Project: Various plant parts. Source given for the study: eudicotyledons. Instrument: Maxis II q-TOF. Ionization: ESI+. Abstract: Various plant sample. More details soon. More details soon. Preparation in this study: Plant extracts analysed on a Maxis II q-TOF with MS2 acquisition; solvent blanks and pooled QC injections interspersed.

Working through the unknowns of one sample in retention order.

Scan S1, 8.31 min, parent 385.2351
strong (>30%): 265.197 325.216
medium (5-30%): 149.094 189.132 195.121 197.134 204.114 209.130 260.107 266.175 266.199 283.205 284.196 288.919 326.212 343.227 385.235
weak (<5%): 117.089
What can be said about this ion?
C24H33O4+; most likely C24H32O4 as [M+H]+. No structure assigned.

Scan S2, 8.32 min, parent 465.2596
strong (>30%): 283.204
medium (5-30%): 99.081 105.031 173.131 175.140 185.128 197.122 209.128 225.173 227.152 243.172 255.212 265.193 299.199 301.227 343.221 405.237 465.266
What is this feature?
Best ion formula, uncertain: C29H37O5+. This scan alone may not settle the call.

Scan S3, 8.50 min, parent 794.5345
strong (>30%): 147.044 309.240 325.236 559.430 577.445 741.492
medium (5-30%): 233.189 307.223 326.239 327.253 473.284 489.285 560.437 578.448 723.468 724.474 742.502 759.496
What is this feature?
Not annotated.

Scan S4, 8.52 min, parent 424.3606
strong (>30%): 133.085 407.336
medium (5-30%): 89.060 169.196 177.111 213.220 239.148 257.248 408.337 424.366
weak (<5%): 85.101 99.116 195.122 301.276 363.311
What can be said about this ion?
[M+NH4]+ of C22H46O6; probably Laureth-5, CCCCCCCCCCCCOCCOCCOCCOCCOCCO or a near isomer. Likely class: Organooxygen compounds.
Peak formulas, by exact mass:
195.122 = C8H19O5+
213.220 = C14H29O+
239.148 = C10H23O6+ (loss of C12H27N)
407.336 = C22H47O6+ (loss of NH3)
424.366 = C22H50NO6+ (precursor)
Possible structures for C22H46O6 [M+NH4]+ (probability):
Laureth-5, CCCCCCCCCCCCOCCOCCOCCOCCOCCO (0.40)
CCCCCCCCC(C)CCOCCOCCOCCOCCOCCO (0.03)
not listed (0.57)

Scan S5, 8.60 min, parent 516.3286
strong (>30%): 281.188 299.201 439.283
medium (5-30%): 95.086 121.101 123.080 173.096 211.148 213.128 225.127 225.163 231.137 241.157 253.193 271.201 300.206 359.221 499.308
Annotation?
[M+NH4]+ of C30H42O6; a weak lead is Euphohelioscopin A, CCCC=CC=CC(=O)OC1CC2C(C=C(C)C(=O)C3(OC(C)=O)CC(C)C(O)C3C=C1C)C2(C)C or something close to it. Likely class: Prenol lipids.
Peak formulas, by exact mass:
95.086 = C7H11+
123.080 = C8H11O+
173.096 = C12H13O+
211.148 = C16H19+
225.127 = C16H17O+
225.163 = C17H21+
231.137 = C15H19O2+
241.157 = C17H21O+
253.193 = C19H25+
281.188 = C20H25O+
299.201 = C20H27O2+
359.221 = C22H31O4+ (loss of C8H15NO2)
439.283 = C28H39O4+ (loss of C2H7NO2)
Possible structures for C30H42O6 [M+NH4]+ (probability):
Euphohelioscopin A, CCCC=CC=CC(=O)OC1CC2C(C=C(C)C(=O)C3(OC(C)=O)CC(C)C(O)C3C=C1C)C2(C)C (0.16)
not listed (0.84)

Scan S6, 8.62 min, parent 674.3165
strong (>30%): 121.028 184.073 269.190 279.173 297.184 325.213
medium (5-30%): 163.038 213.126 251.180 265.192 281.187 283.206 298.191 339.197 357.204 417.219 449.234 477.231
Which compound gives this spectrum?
No confident match or formula.

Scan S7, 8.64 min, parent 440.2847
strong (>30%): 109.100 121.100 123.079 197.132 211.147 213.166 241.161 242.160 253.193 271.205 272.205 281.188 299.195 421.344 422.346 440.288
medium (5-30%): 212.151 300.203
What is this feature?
Fragments with one fitting formula: 109.100 C8H13+.

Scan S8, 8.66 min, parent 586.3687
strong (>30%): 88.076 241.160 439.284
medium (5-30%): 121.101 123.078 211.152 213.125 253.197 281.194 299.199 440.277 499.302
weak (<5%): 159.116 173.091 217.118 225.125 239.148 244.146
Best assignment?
Fragments with one fitting formula: 88.076 C4H10NO+.

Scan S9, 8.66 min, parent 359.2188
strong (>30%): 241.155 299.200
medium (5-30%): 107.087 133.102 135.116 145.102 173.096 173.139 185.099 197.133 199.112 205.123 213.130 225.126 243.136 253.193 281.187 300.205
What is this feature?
Best ion formula, uncertain: C22H31O4+. Possibly formed in the source.

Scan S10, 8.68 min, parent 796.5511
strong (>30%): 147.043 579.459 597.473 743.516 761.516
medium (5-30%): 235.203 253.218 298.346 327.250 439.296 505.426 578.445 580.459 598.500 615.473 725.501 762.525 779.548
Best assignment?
Neutral losses: H2O + NH3 to 761.516.

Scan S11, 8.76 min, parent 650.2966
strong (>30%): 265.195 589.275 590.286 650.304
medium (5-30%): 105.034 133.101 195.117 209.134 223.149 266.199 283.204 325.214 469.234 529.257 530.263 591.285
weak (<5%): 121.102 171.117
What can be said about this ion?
Fragments with one fitting formula: 171.117 C13H15+.

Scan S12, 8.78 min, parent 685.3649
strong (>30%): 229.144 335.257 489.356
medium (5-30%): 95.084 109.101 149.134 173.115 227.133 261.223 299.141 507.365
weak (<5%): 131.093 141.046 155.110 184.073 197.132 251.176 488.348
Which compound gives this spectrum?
Fragments with one fitting formula: 109.101 C8H13+, 95.084 C7H11+.

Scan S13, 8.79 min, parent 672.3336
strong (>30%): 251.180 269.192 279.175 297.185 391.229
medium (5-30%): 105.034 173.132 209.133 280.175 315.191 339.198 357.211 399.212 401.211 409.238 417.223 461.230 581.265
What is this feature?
C36H50NO11+; most likely C36H46O11 as [M+NH4]+. No structure assigned. Likely class: Prenol lipids.
Peak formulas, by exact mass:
173.132 = C13H17+
209.133 = C16H17+
251.180 = C19H23+
279.175 = C20H23O+
297.185 = C20H25O2+
339.198 = C25H25N+•
357.211 = C15H33O9+
391.229 = C19H35O8+
401.211 = C27H29O3+
409.238 = C26H33O4+
461.230 = C29H33O5+

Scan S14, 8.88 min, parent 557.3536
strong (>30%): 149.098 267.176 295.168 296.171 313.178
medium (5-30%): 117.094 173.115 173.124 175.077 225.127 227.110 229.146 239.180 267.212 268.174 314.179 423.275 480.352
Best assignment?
Best ion formula, uncertain: C32H49N2O6+. This ion alone may not settle the call.
Peak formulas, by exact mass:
225.127 = C16H17O+
229.146 = C15H19NO+•
239.180 = C18H23+
268.174 = C11H26NO6+
295.168 = C20H23O2+
313.178 = C20H25O3+

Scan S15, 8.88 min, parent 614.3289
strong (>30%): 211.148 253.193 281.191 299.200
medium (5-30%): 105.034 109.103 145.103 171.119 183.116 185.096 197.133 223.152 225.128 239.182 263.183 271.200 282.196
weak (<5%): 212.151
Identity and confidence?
C34H48NO9+; most likely C34H44O9 as [M+NH4]+. No structure assigned.
Peak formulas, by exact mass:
105.034 = C7H5O+
183.116 = C14H15+
185.096 = C13H13O+
197.133 = C15H17+
211.148 = C16H19+
223.152 = C10H23O5+
225.128 = C16H17O+
253.193 = C19H25+
263.183 = C13H27O5+
299.200 = C20H27O2+

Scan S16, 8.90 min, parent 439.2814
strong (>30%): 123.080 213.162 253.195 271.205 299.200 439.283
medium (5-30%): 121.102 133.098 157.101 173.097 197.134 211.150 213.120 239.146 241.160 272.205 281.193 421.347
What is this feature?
Fragments with one fitting formula: 157.101 C12H13+.

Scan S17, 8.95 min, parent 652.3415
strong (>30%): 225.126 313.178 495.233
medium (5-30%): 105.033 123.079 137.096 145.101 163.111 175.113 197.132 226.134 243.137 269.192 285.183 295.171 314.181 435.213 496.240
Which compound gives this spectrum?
Fragments with one fitting formula: 137.096 C9H13O+.

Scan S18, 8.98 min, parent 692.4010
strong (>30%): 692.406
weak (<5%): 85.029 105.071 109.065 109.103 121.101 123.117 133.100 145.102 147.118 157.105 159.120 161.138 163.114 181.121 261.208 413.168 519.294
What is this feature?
Fragments with one fitting formula: 123.117 C9H15+, 109.065 C7H9O+, 85.029 C4H5O2+.

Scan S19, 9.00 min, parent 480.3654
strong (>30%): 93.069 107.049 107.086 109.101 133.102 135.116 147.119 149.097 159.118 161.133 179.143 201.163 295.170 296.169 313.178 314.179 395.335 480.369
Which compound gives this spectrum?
Best ion formula, uncertain: C28H50NO5+. This scan alone may not settle the call.

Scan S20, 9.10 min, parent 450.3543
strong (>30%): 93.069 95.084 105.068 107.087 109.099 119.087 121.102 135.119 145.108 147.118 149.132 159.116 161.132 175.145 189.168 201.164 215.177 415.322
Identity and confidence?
The ion is C27H48NO4+.

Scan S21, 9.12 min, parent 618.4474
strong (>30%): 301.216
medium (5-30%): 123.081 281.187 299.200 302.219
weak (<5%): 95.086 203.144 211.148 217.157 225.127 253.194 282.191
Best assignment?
Best ion formula, uncertain: C40H60NO4+. This ion alone may not settle the call.
Peak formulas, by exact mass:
123.081 = C8H11O+
281.187 = C20H25O+
299.200 = C20H27O2+
301.216 = C20H29O2+

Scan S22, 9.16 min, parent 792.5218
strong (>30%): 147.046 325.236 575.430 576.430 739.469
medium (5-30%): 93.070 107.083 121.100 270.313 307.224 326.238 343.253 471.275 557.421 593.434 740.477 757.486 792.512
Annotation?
Neutral losses: H2O + NH3 to 757.486. Fragments with one fitting formula: 93.070 C7H9+.

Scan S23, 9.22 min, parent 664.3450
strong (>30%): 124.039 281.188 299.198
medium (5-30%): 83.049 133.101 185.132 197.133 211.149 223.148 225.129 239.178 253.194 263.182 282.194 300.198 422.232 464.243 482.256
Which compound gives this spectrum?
Fragments with one fitting formula: 124.039 C6H6NO2+, 83.049 C5H7O+.

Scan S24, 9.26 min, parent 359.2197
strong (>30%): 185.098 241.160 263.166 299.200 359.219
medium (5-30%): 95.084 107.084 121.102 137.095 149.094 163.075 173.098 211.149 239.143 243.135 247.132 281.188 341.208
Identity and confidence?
The ion is C22H31O4+.

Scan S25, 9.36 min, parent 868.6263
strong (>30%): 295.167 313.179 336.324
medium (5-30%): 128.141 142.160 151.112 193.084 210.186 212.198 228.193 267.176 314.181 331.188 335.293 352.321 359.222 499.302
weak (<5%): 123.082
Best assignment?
Fragments with one fitting formula: 151.112 C10H15O+, 142.160 C9H20N+.
